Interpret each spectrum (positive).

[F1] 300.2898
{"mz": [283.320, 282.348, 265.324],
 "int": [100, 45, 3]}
The ion is C18H38NO2+. Much of the strong signal is not assigned to this ion. Eluted at 27.8 min.

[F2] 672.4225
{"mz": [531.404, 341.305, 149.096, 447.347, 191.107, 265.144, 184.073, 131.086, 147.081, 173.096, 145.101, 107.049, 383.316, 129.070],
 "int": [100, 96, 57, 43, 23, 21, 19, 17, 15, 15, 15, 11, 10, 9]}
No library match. Formula candidates: C35H63NO9P+ 0.15. Losses from the precursor: C2H8NO4P to 531.404. Fragments with one fitting formula: 145.101 C11H13+, 131.086 C10H11+, 129.070 C10H9+. Eluted at 27.8 min.

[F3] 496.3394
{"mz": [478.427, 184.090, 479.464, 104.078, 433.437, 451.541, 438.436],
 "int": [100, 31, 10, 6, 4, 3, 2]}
Ion formula probably C24H51NO7P+. This scan alone may not settle the call. Much of the strong signal is not assigned to this ion. Eluted at 27.9 min.

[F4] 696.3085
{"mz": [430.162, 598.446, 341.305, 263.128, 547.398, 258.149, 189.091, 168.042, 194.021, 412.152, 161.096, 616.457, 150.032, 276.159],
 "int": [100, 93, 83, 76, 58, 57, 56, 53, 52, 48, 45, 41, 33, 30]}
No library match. Formula: undetermined. Eluted at 28.1 min.

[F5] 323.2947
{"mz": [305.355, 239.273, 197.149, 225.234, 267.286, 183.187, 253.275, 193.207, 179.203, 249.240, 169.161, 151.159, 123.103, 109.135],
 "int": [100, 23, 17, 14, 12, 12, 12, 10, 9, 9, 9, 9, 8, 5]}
The ion is C21H39O2+. This scan alone may not settle the call. Much of the strong signal is not assigned to this ion. Eluted at 28.3 min.

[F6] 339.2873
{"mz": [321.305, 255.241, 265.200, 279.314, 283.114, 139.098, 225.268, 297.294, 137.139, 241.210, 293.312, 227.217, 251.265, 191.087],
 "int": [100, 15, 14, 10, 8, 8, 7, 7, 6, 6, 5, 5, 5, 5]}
Ion formula probably C19H40NaO3+. This ion alone may not settle the call. Eluted at 28.4 min.

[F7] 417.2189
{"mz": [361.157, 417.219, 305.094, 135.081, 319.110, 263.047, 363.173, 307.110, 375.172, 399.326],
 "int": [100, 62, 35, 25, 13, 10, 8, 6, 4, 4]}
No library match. Formula candidates: C24H34O4P+ 0.16. Losses from the precursor: C4H8 to 361.157. Eluted at 28.4 min.

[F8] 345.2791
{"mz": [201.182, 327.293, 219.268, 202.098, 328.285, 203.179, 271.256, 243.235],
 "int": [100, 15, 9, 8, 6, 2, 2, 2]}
The ion is C23H37O2+. This scan alone may not settle the call. Much of the strong signal is not assigned to this ion. Eluted at 28.4 min.

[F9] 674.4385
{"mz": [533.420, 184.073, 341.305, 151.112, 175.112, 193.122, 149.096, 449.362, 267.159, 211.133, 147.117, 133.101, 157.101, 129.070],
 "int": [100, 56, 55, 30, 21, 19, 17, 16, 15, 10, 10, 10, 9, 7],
 "ion": ["C33H57O5+", "C5H15NO4P+", "C21H41O3+", "C10H15O+", "C12H15O+", "C12H17O2+", "C10H13O+", "C28H49O4+", "C15H23O4+", "C12H19O3+", "C11H15+", "C10H13+", "C12H13+", "C10H9+"]}
Ion formula probably C35H65NO9P+. Eluted at 28.4 min.

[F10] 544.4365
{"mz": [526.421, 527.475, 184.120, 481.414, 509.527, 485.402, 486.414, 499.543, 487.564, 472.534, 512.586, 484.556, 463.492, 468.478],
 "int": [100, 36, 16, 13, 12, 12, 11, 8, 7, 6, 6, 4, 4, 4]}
Ion formula probably C34H58NO4+. Eluted at 28.7 min.

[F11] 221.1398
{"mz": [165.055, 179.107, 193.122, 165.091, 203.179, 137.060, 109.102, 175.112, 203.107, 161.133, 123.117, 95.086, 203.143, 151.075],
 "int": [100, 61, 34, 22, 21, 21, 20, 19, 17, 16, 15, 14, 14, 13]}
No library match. Formula: undetermined. Fragments with one fitting formula: 161.133 C12H17+. Eluted at 29.1 min.

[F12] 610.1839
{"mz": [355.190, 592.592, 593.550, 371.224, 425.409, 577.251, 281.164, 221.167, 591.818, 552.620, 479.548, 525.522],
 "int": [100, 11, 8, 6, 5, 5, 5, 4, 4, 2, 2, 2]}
Likely siloxane background ion. This scan alone may not settle the call. Eluted at 29.1 min.

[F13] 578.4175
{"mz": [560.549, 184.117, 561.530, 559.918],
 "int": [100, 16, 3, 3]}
The ion is C30H61NO7P+. This scan alone may not settle the call. Much of the strong signal is not assigned to this ion. Eluted at 29.3 min.

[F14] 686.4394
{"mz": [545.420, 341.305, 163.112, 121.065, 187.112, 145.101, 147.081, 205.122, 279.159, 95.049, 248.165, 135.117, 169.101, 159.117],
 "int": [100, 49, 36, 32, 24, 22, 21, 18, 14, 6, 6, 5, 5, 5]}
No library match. Formula candidates: C36H65NO9P+ 0.14. Losses from the precursor: C2H8NO4P to 545.420. Fragments with one fitting formula: 145.101 C11H13+. Eluted at 29.3 min.

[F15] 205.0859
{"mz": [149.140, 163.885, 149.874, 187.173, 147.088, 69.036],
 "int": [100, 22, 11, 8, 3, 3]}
The ion is C12H13O3+. This scan alone may not settle the call. Much of the strong signal is not assigned to this ion. Eluted at 29.4 min.

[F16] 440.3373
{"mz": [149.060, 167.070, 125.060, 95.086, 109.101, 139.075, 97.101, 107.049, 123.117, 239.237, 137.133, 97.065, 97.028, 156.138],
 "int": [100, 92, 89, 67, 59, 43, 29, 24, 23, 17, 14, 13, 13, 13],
 "ion": ["C9H9O2+", "C9H11O3+", "C7H9O2+", "C7H11+", "C8H13+", "C8H11O2+", "C7H13+", "C7H7O+", "C9H15+", "C16H31O+", "C10H17+", "C6H9O+", "C5H5O2+", "C9H18NO+"]}
Ion formula probably C25H46NO5+. Eluted at 29.4 min.

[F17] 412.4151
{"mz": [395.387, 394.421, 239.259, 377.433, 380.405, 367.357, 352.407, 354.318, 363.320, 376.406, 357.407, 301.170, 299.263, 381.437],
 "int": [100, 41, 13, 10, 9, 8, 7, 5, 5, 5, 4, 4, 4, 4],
 "ion": ["C26H51O2+ loss of NH3", "", "", "", "", "C24H47O2+ loss of C2H7N", "", "", "", "", "", "", "", ""]}
Ion formula probably C26H54NO2+. Eluted at 29.4 min.

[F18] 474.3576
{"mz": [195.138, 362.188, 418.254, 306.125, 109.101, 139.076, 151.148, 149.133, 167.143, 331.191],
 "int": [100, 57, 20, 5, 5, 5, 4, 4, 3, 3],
 "ion": ["C12H19O2+", "", "", "", "C8H13+", "C8H11O2+", "C11H19+", "", "", ""]}
Ion formula probably C29H48NO4+. Eluted at 29.4 min.

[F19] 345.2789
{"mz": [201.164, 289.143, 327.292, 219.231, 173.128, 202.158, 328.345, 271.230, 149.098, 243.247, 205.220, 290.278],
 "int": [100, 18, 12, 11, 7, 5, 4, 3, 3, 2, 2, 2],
 "ion": ["C15H21+", "", "", "", "", "", "", "", "", "", "", ""]}
Ion formula probably C23H37O2+. Eluted at 29.4 min.

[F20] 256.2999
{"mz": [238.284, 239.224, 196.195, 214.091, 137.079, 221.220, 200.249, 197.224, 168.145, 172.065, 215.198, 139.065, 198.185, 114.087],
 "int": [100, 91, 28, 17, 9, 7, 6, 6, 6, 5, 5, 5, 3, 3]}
Ion formula probably C17H38N+. Much of the strong signal is not assigned to this ion. Eluted at 29.5 min.

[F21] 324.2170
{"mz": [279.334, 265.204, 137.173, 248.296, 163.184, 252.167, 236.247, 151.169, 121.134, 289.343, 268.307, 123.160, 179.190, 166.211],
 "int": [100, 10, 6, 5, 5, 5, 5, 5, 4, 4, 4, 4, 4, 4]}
Ion formula probably C18H30NO4+. This scan alone may not settle the call. Much of the strong signal is not assigned to this ion. Eluted at 29.5 min.

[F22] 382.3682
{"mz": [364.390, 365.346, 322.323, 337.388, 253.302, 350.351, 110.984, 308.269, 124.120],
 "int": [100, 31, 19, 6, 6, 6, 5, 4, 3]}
Ion formula probably C24H48NO2+. Eluted at 29.6 min.

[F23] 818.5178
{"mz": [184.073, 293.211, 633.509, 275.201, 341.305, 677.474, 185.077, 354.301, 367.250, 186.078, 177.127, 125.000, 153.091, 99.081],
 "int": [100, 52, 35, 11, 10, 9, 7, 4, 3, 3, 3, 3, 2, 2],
 "ion": ["C5H15NO4P+", "C18H29O3+", "C39H69O6+", "C18H27O2+", "C21H41O3+", "C36H70O9P+", "", "", "", "", "", "", "", ""]}
Tentatively the lipid PS 36:3;O2 (C42H76NO12P, [M+H]+). Eluted at 29.6 min.

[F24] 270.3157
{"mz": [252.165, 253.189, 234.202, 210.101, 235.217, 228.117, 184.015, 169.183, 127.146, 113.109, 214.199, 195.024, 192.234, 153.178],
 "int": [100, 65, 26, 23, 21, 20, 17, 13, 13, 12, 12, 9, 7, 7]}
Ion formula probably C18H40N+. Eluted at 29.7 min.

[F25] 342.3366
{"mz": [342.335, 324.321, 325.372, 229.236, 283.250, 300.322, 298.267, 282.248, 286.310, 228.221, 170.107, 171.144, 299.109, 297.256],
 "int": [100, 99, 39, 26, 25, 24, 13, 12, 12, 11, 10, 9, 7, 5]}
Ion formula probably C21H44NO2+. Eluted at 29.8 min.

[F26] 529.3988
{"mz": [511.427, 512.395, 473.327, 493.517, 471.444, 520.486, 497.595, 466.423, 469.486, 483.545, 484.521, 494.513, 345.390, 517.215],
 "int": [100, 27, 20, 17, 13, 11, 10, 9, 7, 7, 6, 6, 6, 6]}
The ion is C32H53N2O4+. This ion alone may not settle the call. Eluted at 30.0 min.

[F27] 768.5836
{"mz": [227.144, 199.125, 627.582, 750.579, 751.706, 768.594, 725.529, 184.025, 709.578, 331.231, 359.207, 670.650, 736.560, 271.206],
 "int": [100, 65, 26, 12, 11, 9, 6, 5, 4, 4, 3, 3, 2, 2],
 "ion": ["C16H19O+", "", "", "C40H80NO11+ loss of H2O", "", "", "", "C7H6NO5+", "C39H81O10+ loss of CHNO2", "", "", "", "", ""]}
The ion is C40H82NO12+. This scan alone may not settle the call. Eluted at 30.0 min.

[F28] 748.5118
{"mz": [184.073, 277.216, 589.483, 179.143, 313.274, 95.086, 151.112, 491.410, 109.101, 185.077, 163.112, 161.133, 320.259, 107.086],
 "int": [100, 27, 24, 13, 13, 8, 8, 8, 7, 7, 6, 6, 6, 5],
 "ion": ["C5H15NO4P+", "C18H29O2+", "C37H65O5+", "C12H19O+", "C19H37O3+", "C7H11+", "C10H15O+", "C31H55O4+", "C8H13+", "", "C11H15O+", "C12H17+", "C20H34NO2+", "C8H11+"]}
Probably PS 33:1, C39H74NO10P, as [M+H]+. Eluted at 30.1 min.

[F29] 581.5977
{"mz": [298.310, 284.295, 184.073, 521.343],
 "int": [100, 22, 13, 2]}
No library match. Formula candidates: C37H77N2O2+ 0.33. Eluted at 30.4 min.

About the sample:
Species: Mus musculus; MERS coronavirus
Instrument: LTQ Orbitrap Velos
Sample: time: day 2; dose: 5x10^4 pfu; method: lipidomics LC-MS/MS positive mode, LTQ Orbitrap Velos, HSS T3; material: lung; strain: C57BL/6J-hDPP4; treatment: icMERS-CoV MA1 infection, 5x10^4 pfu
Dataset: Mouse lung lipidome response to an icMERS coronavirus MM001
MassIVE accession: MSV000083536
